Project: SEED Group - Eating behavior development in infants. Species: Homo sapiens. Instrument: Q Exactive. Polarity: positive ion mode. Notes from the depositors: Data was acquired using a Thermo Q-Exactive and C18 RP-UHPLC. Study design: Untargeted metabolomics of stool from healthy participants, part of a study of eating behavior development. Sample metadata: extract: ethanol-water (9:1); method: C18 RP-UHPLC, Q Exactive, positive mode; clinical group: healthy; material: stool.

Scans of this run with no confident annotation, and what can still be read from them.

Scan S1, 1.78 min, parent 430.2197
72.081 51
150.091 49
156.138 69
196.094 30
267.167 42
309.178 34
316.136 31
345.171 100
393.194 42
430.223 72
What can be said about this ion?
Fragments with one fitting formula: 156.138 C9H18NO+, 150.091 C9H12NO+, 72.081 C4H10N+.

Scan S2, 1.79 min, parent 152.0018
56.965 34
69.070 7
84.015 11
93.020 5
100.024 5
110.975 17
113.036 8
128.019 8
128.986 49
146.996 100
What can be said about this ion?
Reads as metal adduct ion. Confidence 0.70.

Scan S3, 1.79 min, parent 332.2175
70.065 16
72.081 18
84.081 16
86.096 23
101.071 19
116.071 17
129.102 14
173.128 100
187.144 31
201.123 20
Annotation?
Peaks explained: 187.144 C9H19N2O2+, 173.128 C8H17N2O2+. C15H30N3O5+; most likely C15H29N3O5 as [M+H]+. No structure assigned. Confidence 0.95.
Chance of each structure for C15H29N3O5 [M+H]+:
- 0.20 Thr-Val-Leu, CC(C)CC(NC(=O)C(NC(=O)C(N)C(C)O)C(C)C)C(=O)O
- 0.14 Thr-Val-Ile, CCC(C)C(NC(=O)C(NC(=O)C(N)C(C)O)C(C)C)C(=O)O
- 0.66 something else

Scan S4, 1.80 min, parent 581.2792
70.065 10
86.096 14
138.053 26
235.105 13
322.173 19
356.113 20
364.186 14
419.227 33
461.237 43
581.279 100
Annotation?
Mass differences fit C6H10O5 to 419.227. Fragments: 322.173 C14H25N3NaO4+, 138.053 C5H9NNaO2+. C25H42N4NaO10+; most likely C25H42N4O10 as [M+Na]+. No structure assigned. Confidence 0.76.

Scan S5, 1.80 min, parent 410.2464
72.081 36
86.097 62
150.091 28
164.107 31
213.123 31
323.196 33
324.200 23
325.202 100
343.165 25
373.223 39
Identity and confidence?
Fragments with one fitting formula: 164.107 C10H14NO+, 86.097 C5H12N+, 72.081 C4H10N+. Possible markers: 86.097 (leucine or isoleucine immonium).

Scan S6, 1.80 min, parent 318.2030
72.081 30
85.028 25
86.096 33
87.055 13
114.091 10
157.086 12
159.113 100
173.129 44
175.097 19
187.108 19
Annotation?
Fragments: 175.097 C8H15O4+, 173.129 C8H17N2O2+, 159.113 C7H15N2O2+, 86.096 C5H12N+, 85.028 C4H5O2+, 72.081 C4H10N+. Tentatively Ser-Val-Leu, CC(C)CC(NC(=O)C(NC(=O)C(N)CO)C(C)C)C(=O)O or a related isomer (C14H27N3O5, [M+H]+). Class: Carboxylic acids and derivatives. Confidence 0.51.
Chance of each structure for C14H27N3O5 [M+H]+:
- 0.20 Ser-Val-Ile, CCC(C)C(NC(=O)C(NC(=O)C(N)CO)C(C)C)C(=O)O
- 0.15 Ser-Val-Leu, CC(C)CC(NC(=O)C(NC(=O)C(N)CO)C(C)C)C(=O)O
- 0.07 Ser-Leu-Val, CC(C)CC(NC(=O)C(N)CO)C(=O)NC(C(=O)O)C(C)C
- 0.58 something else

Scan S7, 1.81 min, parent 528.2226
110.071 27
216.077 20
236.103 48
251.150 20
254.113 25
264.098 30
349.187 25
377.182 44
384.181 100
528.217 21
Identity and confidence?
Fragments with one fitting formula: 110.071 C5H8N3+. Possible markers: 110.071 (histidine immonium).

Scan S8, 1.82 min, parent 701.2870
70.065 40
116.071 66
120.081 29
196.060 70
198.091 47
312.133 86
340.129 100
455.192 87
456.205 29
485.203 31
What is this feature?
Fragments with one fitting formula: 120.081 C8H10N+, 116.071 C5H10NO2+, 70.065 C4H8N+. Possible markers: 120.081 (phenylalanine immonium), 70.065 (proline immonium).
